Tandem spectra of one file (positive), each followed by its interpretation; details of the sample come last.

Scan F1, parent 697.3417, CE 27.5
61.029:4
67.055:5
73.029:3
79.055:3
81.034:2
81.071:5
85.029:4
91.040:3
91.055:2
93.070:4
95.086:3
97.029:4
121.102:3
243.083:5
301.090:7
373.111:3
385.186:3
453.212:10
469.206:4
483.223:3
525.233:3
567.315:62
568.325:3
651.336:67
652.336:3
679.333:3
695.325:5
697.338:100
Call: Ion formula probably C33H54NaO14+. Confidence 0.63.
Assigned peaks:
61.029 C2H5O2+
67.055 C5H7+
73.029 C3H5O2+
81.071 C6H9+
85.029 C4H5O2+
91.040 C3H7O3+
93.070 C7H9+
95.086 C7H11+
97.029 C5H5O2+
243.083 C9H16NaO6+
301.090 C11H18NaO8+
373.111 C14H22NaO10+
385.186 C19H29O8+
453.212 C23H33O9+
567.315 C28H48NaO10+ (loss of C5H6O4)
651.336 C32H52NaO12+ (loss of CH2O2)
679.333 C33H52NaO13+ (loss of H2O)
697.338 C33H54NaO14+ (precursor)

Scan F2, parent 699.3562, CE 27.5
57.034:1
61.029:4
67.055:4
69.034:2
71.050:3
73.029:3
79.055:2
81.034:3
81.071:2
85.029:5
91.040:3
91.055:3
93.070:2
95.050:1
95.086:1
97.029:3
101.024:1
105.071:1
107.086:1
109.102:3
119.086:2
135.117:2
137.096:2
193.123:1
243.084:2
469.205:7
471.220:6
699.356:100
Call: Ion formula probably C33H56NaO14+. Confidence 0.63.
Assigned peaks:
57.034 C3H5O+
61.029 C2H5O2+
67.055 C5H7+
69.034 C4H5O+
71.050 C4H7O+
73.029 C3H5O2+
79.055 C6H7+
81.034 C5H5O+
81.071 C6H9+
85.029 C4H5O2+
91.040 C3H7O3+
91.055 C7H7+
93.070 C7H9+
95.050 C6H7O+
95.086 C7H11+
97.029 C5H5O2+
101.024 C4H5O3+
105.071 C8H9+
107.086 C8H11+
109.102 C8H13+
119.086 C9H11+
135.117 C10H15+
137.096 C9H13O+
193.123 C12H17O2+
243.084 C9H16NaO6+
469.205 C21H34NaO10+
471.220 C21H36NaO10+
699.356 C33H56NaO14+ (precursor)

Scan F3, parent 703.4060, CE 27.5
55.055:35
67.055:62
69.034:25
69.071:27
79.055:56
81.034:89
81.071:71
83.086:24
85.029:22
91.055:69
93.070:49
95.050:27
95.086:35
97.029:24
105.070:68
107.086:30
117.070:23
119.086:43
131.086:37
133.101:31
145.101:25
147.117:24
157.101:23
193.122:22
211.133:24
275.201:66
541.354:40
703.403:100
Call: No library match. Ranked ion formulas (unconfirmed): C39H59O11+ (82% of fragment height). Top candidate: [M+H]+ of C39H58O11. If C39H59O11+: fragments: 541.354 C33H49O6+, 275.201 C18H27O2+, 211.133 C12H19O3+, 193.122 C12H17O2+, 157.101 C12H13+, 147.117 C11H15+, 145.101 C11H13+, 133.101 C10H13+, 131.086 C10H11+, 119.086 C9H11+, 117.070 C9H9+, 107.086 C8H11+, 105.070 C8H9+, 97.029 C5H5O2+, 95.086 C7H11+, 95.050 C6H7O+, 93.070 C7H9+, 91.055 C7H7+, 85.029 C4H5O2+, 83.086 C6H11+, 81.071 C6H9+, 81.034 C5H5O+, 79.055 C6H7+, 69.071 C5H9+, 69.034 C4H5O+, 67.055 C5H7+, 55.055 C4H7+. Mass differences fit C6H10O5 to 541.354.

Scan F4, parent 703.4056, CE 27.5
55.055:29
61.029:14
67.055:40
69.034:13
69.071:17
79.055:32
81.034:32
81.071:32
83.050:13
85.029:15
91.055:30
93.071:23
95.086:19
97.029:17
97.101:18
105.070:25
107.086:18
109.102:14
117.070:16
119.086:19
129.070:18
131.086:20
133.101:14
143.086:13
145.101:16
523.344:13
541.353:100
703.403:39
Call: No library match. Formula: undetermined. Mass differences fit C6H10O5 to 541.353, C6H12O6 to 523.344. Small ions: 145.101 C11H13+, 143.086 C11H11+, 133.101 C10H13+, 131.086 C10H11+, 129.070 C10H9+, 119.086 C9H11+, 117.070 C9H9+, 109.102 C8H13+, 107.086 C8H11+, 105.070 C8H9+, 97.101 C7H13+, 97.029 C5H5O2+, 95.086 C7H11+, 93.071 C7H9+, 91.055 C7H7+, 85.029 C4H5O2+, 83.050 C5H7O+, 81.071 C6H9+, 81.034 C5H5O+, 79.055 C6H7+. Commonly read as 91.055 (benzyl or tropylium), though other structures fit.

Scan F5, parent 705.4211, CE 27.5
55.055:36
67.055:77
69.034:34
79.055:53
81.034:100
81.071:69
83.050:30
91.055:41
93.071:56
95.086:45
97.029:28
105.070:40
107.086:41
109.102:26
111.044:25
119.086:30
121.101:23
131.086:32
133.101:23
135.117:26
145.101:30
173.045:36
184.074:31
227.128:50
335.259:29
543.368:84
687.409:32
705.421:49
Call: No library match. Formula: undetermined. Mass differences fit C6H10O5 to 543.368. Small ions: 173.045 C7H9O5+, 145.101 C11H13+, 135.117 C10H15+, 133.101 C10H13+, 131.086 C10H11+, 121.101 C9H13+, 119.086 C9H11+, 111.044 C6H7O2+, 109.102 C8H13+, 107.086 C8H11+, 105.070 C8H9+, 97.029 C5H5O2+, 95.086 C7H11+, 93.071 C7H9+, 91.055 C7H7+, 83.050 C5H7O+, 81.071 C6H9+, 81.034 C5H5O+, 79.055 C6H7+. Commonly read as 91.055 (benzyl or tropylium), though other structures fit.

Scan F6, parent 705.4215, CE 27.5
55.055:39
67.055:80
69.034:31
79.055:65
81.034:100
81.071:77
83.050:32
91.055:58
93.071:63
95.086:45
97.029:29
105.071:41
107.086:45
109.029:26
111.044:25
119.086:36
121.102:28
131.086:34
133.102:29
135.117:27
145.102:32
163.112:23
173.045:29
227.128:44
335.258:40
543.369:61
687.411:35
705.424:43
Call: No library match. Formula: undetermined. Mass differences fit H2O to 687.411, C6H10O5 to 543.369. Small ions: 163.112 C11H15O+, 145.102 C11H13+, 135.117 C10H15+, 133.102 C10H13+, 131.086 C10H11+, 121.102 C9H13+, 119.086 C9H11+, 111.044 C6H7O2+, 109.029 C6H5O2+, 107.086 C8H11+, 105.071 C8H9+, 97.029 C5H5O2+, 95.086 C7H11+, 93.071 C7H9+, 91.055 C7H7+, 83.050 C5H7O+, 81.071 C6H9+, 81.034 C5H5O+, 79.055 C6H7+. Commonly read as 91.055 (benzyl or tropylium), though other structures fit.

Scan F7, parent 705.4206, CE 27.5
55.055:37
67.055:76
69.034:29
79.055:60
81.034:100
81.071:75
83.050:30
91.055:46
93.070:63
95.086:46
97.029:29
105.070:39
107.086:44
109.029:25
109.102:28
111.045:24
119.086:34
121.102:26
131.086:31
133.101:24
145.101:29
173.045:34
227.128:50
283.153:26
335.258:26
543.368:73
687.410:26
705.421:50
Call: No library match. Formula: undetermined. Mass differences fit H2O to 687.410, C6H10O5 to 543.368. Small ions: 145.101 C11H13+, 133.101 C10H13+, 131.086 C10H11+, 121.102 C9H13+, 119.086 C9H11+, 111.045 C6H7O2+, 109.102 C8H13+, 109.029 C6H5O2+, 107.086 C8H11+, 105.070 C8H9+, 97.029 C5H5O2+, 95.086 C7H11+, 93.070 C7H9+, 91.055 C7H7+, 83.050 C5H7O+, 81.071 C6H9+, 81.034 C5H5O+, 79.055 C6H7+. Commonly read as 91.055 (benzyl or tropylium), though other structures fit.

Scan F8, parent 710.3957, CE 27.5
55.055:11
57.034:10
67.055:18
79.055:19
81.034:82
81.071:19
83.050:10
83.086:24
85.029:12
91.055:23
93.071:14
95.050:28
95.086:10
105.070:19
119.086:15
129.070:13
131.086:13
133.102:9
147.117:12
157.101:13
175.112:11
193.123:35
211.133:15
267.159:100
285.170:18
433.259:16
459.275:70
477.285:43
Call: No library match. Formula: undetermined. Small ions: 157.101 C12H13+, 147.117 C11H15+, 133.102 C10H13+, 131.086 C10H11+, 129.070 C10H9+, 119.086 C9H11+, 105.070 C8H9+, 95.086 C7H11+, 95.050 C6H7O+, 93.071 C7H9+, 91.055 C7H7+, 85.029 C4H5O2+, 83.086 C6H11+, 83.050 C5H7O+, 81.071 C6H9+, 81.034 C5H5O+, 79.055 C6H7+. Commonly read as 91.055 (benzyl or tropylium), though other structures fit.

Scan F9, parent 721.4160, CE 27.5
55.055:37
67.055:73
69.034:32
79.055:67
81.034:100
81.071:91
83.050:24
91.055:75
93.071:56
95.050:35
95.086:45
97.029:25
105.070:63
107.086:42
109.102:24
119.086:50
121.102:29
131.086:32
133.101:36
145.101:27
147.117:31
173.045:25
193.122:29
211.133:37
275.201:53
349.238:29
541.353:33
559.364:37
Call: Ion C39H61O12+, likely [M+H]+ of C39H60O12; structure open. Confidence 0.75.
Assigned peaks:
55.055 C4H7+
67.055 C5H7+
69.034 C4H5O+
79.055 C6H7+
81.034 C5H5O+
81.071 C6H9+
83.050 C5H7O+
91.055 C7H7+
93.071 C7H9+
95.050 C6H7O+
95.086 C7H11+
97.029 C5H5O2+
105.070 C8H9+
107.086 C8H11+
109.102 C8H13+
119.086 C9H11+
121.102 C9H13+
131.086 C10H11+
133.101 C10H13+
145.101 C11H13+
147.117 C11H15+
173.045 C7H9O5+
193.122 C12H17O2+
211.133 C12H19O3+
275.201 C18H27O2+
349.238 C21H33O4+
541.353 C33H49O6+ (loss of C6H12O6)
559.364 C33H51O7+ (loss of C6H10O5)

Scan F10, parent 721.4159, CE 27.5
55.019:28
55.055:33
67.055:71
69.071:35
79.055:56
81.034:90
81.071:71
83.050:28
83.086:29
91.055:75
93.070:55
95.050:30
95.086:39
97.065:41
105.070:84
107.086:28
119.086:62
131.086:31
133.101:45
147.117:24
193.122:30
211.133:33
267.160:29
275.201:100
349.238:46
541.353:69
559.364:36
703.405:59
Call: Ion C39H61O12+, likely [M+H]+ of C39H60O12; structure open. Confidence 0.75.
Assigned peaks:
55.019 C3H3O+
55.055 C4H7+
67.055 C5H7+
69.071 C5H9+
79.055 C6H7+
81.034 C5H5O+
81.071 C6H9+
83.050 C5H7O+
83.086 C6H11+
91.055 C7H7+
93.070 C7H9+
95.050 C6H7O+
95.086 C7H11+
97.065 C6H9O+
105.070 C8H9+
107.086 C8H11+
119.086 C9H11+
131.086 C10H11+
133.101 C10H13+
147.117 C11H15+
193.122 C12H17O2+
211.133 C12H19O3+
267.160 C15H23O4+
275.201 C18H27O2+
349.238 C21H33O4+
541.353 C33H49O6+ (loss of C6H12O6)
559.364 C33H51O7+ (loss of C6H10O5)
703.405 C39H59O11+ (loss of H2O)

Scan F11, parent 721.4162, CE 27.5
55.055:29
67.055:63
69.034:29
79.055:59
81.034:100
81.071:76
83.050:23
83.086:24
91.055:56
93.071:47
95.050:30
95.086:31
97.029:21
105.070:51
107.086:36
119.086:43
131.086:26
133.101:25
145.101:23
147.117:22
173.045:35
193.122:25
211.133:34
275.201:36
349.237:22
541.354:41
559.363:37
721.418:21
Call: Ion formula probably C39H61O12+. Confidence 0.81.
Assigned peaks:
55.055 C4H7+
67.055 C5H7+
69.034 C4H5O+
79.055 C6H7+
81.034 C5H5O+
81.071 C6H9+
83.050 C5H7O+
83.086 C6H11+
91.055 C7H7+
93.071 C7H9+
95.050 C6H7O+
95.086 C7H11+
97.029 C5H5O2+
105.070 C8H9+
107.086 C8H11+
119.086 C9H11+
131.086 C10H11+
133.101 C10H13+
145.101 C11H13+
147.117 C11H15+
173.045 C7H9O5+
193.122 C12H17O2+
211.133 C12H19O3+
275.201 C18H27O2+
349.237 C21H33O4+
541.354 C33H49O6+ (loss of C6H12O6)
559.363 C33H51O7+ (loss of C6H10O5)
721.418 C39H61O12+ (precursor)

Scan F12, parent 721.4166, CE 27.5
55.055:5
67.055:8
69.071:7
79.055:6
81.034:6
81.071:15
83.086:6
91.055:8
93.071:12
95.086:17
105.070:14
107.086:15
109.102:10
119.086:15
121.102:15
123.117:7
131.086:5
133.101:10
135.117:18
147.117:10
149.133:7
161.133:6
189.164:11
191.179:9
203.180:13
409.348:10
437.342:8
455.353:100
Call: Ion C39H61O12+, likely [M+H]+ of C39H60O12; structure open. Confidence 0.87.
Ranked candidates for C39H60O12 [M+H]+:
CC1(C)CCC2(C(=O)O)CCC3(C)C(=CCC4C5(C)CCC(OC6OC(COC(=O)CC(=O)O)C(O)C(O)C6O)C(C)(CO)C5CCC43C)C2C1 (in silico), p=9%
CC1(C)CCC2(C(=O)O)CCC3(C)C(=CCC4C5(C)CC(O)C(OC6OC(COC(=O)CC(=O)O)C(O)C(O)C6O)C(C)(C)C5CCC43C)C2C1 (in silico), p=3%
none of these, p=88%
Assigned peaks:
55.055 C4H7+
67.055 C5H7+
69.071 C5H9+
79.055 C6H7+
81.034 C5H5O+
81.071 C6H9+
83.086 C6H11+
91.055 C7H7+
93.071 C7H9+
95.086 C7H11+
105.070 C8H9+
107.086 C8H11+
109.102 C8H13+
119.086 C9H11+
121.102 C9H13+
123.117 C9H15+
131.086 C10H11+
133.101 C10H13+
135.117 C10H15+
147.117 C11H15+
149.133 C11H17+
161.133 C12H17+
189.164 C14H21+
191.179 C14H23+
203.180 C15H23+
409.348 C29H45O+
437.342 C30H45O2+
455.353 C30H47O3+

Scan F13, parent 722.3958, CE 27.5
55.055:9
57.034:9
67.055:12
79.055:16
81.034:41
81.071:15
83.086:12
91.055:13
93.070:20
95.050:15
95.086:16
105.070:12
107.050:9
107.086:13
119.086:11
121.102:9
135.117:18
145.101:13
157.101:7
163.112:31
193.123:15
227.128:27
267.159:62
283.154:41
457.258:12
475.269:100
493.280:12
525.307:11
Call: Ion formula probably C34H60NO15+. Confidence 0.63.
Assigned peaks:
55.055 C4H7+
57.034 C3H5O+
67.055 C5H7+
79.055 C6H7+
81.034 C5H5O+
81.071 C6H9+
83.086 C6H11+
91.055 C7H7+
93.070 C7H9+
95.050 C6H7O+
95.086 C7H11+
105.070 C8H9+
107.050 C7H7O+
107.086 C8H11+
119.086 C9H11+
121.102 C9H13+
135.117 C10H15+
145.101 C11H13+
157.101 C12H13+
163.112 C11H15O+
193.123 C12H17O2+
227.128 C12H19O4+
267.159 C15H23O4+
283.154 C15H23O5+
525.307 C28H45O9+ (loss of C6H15NO6)

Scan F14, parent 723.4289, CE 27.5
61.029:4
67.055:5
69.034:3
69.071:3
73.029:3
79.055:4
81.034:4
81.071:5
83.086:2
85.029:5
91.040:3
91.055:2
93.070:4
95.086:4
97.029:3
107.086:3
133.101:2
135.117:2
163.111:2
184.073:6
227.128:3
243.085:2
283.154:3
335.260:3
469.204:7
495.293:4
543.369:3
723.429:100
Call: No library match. Formula: undetermined. Small ions: 135.117 C10H15+, 133.101 C10H13+, 107.086 C8H11+, 97.029 C5H5O2+, 95.086 C7H11+, 93.070 C7H9+, 91.055 C7H7+, 91.040 C3H7O3+, 85.029 C4H5O2+, 83.086 C6H11+, 81.071 C6H9+, 81.034 C5H5O+, 79.055 C6H7+, 69.034 C4H5O+. Commonly read as 91.055 (benzyl or tropylium), though other structures fit.

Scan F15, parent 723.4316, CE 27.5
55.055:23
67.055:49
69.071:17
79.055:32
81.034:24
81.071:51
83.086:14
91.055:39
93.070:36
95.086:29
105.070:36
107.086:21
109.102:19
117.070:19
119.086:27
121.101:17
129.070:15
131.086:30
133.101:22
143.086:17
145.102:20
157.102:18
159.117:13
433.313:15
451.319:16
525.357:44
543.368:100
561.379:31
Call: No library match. Formula: undetermined. Mass differences fit C6H10O5 to 561.379, C6H12O6 to 543.368. Small ions: 159.117 C12H15+, 157.102 C12H13+, 145.102 C11H13+, 143.086 C11H11+, 133.101 C10H13+, 131.086 C10H11+, 129.070 C10H9+, 121.101 C9H13+, 119.086 C9H11+, 117.070 C9H9+, 109.102 C8H13+, 107.086 C8H11+, 105.070 C8H9+, 95.086 C7H11+, 93.070 C7H9+, 91.055 C7H7+, 83.086 C6H11+, 81.071 C6H9+, 69.071 C5H9+. Commonly read as 91.055 (benzyl or tropylium), though other structures fit.

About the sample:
Source given for the study: Camellia sinensis
Mass spectrometer: Q Exactive
Data set: Reference metabolome of Camellia sinensis, several tissues, redundant spectra removed
